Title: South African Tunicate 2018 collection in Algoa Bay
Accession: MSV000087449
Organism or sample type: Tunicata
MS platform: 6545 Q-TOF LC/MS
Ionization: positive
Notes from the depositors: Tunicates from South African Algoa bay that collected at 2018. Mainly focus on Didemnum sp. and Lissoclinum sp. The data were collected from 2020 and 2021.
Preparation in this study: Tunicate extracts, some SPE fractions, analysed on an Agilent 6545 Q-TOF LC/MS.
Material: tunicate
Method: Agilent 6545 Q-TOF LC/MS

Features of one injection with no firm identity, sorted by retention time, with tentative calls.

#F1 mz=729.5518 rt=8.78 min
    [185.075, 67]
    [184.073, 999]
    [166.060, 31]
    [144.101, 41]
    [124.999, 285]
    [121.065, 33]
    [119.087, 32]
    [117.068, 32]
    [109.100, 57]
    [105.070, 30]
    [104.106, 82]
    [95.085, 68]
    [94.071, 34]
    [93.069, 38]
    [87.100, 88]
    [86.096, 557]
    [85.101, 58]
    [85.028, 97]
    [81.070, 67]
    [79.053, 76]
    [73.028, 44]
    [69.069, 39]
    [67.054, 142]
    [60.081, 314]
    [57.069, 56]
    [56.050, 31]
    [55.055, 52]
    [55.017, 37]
Small ions: 104.106 C5H14NO+, 95.085 C7H11+, 86.096 C5H12N+, 85.101 C6H13+, 85.028 C4H5O2+, 81.070 C6H9+, 79.053 C6H7+, 67.054 C5H7+, 60.081 C3H10N+, 57.069 C4H9+, 55.055 C4H7+.

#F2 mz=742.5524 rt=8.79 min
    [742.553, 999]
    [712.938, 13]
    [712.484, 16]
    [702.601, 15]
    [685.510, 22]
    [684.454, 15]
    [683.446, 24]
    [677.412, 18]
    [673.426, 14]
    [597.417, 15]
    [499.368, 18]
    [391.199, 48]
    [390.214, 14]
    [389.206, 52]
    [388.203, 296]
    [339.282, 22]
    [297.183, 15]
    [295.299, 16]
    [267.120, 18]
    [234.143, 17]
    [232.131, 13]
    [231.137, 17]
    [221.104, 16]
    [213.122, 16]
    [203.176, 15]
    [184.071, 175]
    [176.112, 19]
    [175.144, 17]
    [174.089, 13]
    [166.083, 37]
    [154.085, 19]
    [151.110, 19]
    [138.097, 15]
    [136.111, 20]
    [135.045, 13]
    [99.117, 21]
Small ions: 136.111 C9H14N+, 99.117 C7H15+.

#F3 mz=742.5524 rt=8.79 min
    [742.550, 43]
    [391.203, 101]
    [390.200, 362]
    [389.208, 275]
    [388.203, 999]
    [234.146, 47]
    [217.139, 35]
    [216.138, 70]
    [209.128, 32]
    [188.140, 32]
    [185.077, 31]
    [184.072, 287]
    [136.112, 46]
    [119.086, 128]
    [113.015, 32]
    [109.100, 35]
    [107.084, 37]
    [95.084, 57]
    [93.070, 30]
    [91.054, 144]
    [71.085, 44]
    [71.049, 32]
Small ions: 119.086 C9H11+, 95.084 C7H11+, 91.054 C7H7+.

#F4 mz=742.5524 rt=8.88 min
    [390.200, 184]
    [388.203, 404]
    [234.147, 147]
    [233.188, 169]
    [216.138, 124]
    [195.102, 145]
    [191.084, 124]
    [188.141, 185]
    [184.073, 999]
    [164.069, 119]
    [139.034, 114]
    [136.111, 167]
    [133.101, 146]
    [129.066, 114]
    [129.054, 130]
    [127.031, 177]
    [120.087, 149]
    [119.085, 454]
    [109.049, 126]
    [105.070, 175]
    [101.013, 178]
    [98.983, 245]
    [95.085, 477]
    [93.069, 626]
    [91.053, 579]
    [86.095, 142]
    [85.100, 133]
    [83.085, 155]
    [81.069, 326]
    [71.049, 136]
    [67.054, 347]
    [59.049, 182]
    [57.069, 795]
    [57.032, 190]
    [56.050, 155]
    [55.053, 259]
Small ions: 136.111 C9H14N+, 133.101 C10H13+, 129.054 C6H9O3+, 119.085 C9H11+, 109.049 C3H9O4+, 95.085 C7H11+, 93.069 C7H9+, 91.053 C7H7+, 86.095 C5H12N+, 85.100 C6H13+, 83.085 C6H11+, 81.069 C6H9+, 71.049 C4H7O+, 67.054 C5H7+, 59.049 C3H7O+, 57.069 C4H9+, 56.050 C3H6N+, 55.053 C4H7+. Often a marker: 91.053 (benzyl or tropylium); isomers are possible.

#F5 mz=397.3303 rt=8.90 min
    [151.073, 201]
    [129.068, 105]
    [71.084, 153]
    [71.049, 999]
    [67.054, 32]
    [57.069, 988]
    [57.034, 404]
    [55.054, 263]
Formula candidates: C24H45O4+ (score 0.83, explains 74%). The first would be C24H44O4 as [M+H]+. Assuming C24H45O4+: assigned ions: 71.049 C4H7O+, 57.069 C4H9+, 57.034 C3H5O+, 55.054 C4H7+.

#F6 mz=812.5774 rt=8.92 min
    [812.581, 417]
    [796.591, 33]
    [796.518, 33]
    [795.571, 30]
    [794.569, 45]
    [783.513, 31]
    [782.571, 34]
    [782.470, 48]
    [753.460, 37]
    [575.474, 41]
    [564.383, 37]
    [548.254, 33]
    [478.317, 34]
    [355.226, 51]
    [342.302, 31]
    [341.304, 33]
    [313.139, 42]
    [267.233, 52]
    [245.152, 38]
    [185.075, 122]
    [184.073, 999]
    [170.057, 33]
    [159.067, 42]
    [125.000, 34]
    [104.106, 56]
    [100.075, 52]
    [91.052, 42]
Ion C45H83NO9P+, likely [M+H]+ of C45H82NO9P; structure open. Likely class: Glycerophospholipids. Confidence 0.75.
Annotated peaks: 100.075 C5H10NO+; 104.106 C5H14NO+; 313.139 C12H26O7P+; 355.226 C23H31O3+; 794.569 C45H81NO8P+ (loss of H2O); 812.581 C45H83NO9P+ precursor

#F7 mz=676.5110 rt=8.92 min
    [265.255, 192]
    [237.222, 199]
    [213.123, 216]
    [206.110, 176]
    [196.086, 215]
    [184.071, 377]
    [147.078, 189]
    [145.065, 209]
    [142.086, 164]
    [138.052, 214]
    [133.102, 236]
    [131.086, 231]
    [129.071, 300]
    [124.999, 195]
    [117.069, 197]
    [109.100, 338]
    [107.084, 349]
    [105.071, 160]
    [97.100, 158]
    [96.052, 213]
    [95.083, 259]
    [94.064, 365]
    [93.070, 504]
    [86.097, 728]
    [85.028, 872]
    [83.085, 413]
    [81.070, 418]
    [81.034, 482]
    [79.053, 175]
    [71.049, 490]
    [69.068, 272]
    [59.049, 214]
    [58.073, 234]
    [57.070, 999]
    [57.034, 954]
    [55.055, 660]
Small ions: 142.086 C7H12NO2+, 117.069 C9H9+, 109.100 C8H13+, 107.084 C8H11+, 97.100 C7H13+, 93.070 C7H9+, 86.097 C5H12N+, 85.028 C4H5O2+, 83.085 C6H11+, 81.034 C5H5O+, 79.053 C6H7+, 59.049 C3H7O+, 57.070 C4H9+, 57.034 C3H5O+, 55.055 C4H7+.

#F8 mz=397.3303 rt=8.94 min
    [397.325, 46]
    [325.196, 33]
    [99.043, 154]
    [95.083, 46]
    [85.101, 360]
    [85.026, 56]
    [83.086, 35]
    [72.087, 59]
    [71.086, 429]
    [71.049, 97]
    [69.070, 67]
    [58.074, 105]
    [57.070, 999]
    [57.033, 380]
Formula candidates: C24H45O4+ (score 0.78, explains 66%). The first would be C24H44O4 as [M+H]+. Assuming C24H45O4+: peaks explained: 99.043 C5H7O2+, 85.101 C6H13+, 71.086 C5H11+, 71.049 C4H7O+, 69.070 C5H9+, 57.070 C4H9+, 57.033 C3H5O+.

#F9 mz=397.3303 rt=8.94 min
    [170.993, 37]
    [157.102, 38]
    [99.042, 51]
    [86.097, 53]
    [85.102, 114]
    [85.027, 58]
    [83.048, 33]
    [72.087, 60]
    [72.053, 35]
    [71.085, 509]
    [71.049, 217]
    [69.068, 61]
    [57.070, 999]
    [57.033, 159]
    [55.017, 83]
Formula candidates: C24H45O4+ (score 0.77, explains 64%). The first would be C24H44O4 as [M+H]+. Assuming C24H45O4+: main product ions: 85.102 C6H13+, 71.085 C5H11+, 71.049 C4H7O+, 57.070 C4H9+, 57.033 C3H5O+, 55.017 C3H3O+.

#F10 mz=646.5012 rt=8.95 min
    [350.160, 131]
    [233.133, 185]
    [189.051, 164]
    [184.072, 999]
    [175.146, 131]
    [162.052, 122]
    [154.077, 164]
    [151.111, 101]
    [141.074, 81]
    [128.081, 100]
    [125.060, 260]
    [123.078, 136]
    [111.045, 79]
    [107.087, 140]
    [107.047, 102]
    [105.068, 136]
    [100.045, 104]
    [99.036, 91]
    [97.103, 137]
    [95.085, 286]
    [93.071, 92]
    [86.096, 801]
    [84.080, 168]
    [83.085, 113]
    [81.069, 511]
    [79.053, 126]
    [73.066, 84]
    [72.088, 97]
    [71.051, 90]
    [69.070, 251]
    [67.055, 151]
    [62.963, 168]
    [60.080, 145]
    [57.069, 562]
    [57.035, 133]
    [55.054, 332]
Small ions: 128.081 C5H10N3O+, 125.060 C7H9O2+, 95.085 C7H11+, 86.096 C5H12N+, 84.080 C5H10N+, 83.085 C6H11+, 81.069 C6H9+, 69.070 C5H9+, 60.080 C3H10N+, 57.069 C4H9+, 55.054 C4H7+. Often a marker: 84.080 (lysine or pipecolate immonium); isomers are possible.

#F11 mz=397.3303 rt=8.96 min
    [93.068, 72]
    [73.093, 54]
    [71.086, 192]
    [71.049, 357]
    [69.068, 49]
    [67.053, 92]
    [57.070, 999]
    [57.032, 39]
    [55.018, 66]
Formula candidates: C24H45O4+ (score 0.70, explains 65%). The first would be C24H44O4 as [M+H]+. Assuming C24H45O4+: fragments: 93.068 C7H9+, 71.086 C5H11+, 71.049 C4H7O+, 57.070 C4H9+, 55.018 C3H3O+.

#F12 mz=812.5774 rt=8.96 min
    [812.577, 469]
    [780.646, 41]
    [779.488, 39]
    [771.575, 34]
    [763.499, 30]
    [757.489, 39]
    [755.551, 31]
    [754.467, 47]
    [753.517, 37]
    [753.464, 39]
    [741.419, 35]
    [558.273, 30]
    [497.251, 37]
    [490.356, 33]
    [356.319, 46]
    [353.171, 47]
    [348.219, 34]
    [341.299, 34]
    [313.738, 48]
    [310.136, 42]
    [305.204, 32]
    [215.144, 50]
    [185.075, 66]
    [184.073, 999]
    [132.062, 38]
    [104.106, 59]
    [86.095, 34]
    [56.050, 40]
Ion formula probably C45H83NO9P+. Confidence 0.67.
Annotated peaks: 104.106 C5H14NO+; 353.171 C15H30O7P+; 812.577 C45H83NO9P+ precursor

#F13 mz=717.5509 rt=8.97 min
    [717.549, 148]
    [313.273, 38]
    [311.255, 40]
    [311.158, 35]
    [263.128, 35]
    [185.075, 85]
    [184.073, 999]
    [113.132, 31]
Ion formula probably C39H78N2O7P+.

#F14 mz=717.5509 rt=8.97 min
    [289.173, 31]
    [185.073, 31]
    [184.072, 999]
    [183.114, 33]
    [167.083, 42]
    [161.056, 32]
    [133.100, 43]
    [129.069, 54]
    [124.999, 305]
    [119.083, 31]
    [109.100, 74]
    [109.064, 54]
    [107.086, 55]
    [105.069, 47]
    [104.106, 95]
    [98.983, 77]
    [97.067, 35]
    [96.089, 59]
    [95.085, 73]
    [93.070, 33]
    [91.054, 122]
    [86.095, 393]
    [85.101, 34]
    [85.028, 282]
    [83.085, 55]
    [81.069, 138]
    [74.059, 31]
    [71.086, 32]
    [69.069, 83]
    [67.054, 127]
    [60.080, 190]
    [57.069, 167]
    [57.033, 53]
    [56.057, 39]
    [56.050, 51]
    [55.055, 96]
Ion formula probably C39H78N2O7P+.
Annotated peaks: 56.050 C3H6N+; 57.033 C3H5O+; 57.069 C4H9+; 60.080 C3H10N+; 67.054 C5H7+; 69.069 C5H9+; 81.069 C6H9+; 83.085 C6H11+; 85.028 C4H5O2+; 86.095 C5H12N+; 91.054 C7H7+; 95.085 C7H11+; 98.983 H4O4P+; 104.106 C5H14NO+; 105.069 C8H9+; 107.086 C8H11+; 109.064 C7H9O+; 109.100 C8H13+; 124.999 C2H6O4P+; 129.069 C10H9+; 133.100 C10H13+; 167.083 C6H16O3P+

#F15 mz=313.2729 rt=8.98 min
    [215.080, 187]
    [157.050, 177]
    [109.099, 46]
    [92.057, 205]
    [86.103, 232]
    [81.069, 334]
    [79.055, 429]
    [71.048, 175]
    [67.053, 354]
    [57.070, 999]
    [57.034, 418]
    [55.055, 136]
Ion formula probably C19H37O3+. A better scan would help confirm this. Confidence 0.76.
Annotated peaks: 55.055 C4H7+; 57.070 C4H9+; 71.048 C4H7O+; 79.055 C6H7+; 81.069 C6H9+

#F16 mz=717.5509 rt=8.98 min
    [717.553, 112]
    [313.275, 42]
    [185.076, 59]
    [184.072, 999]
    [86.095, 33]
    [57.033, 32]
Ion formula probably C39H78N2O7P+.
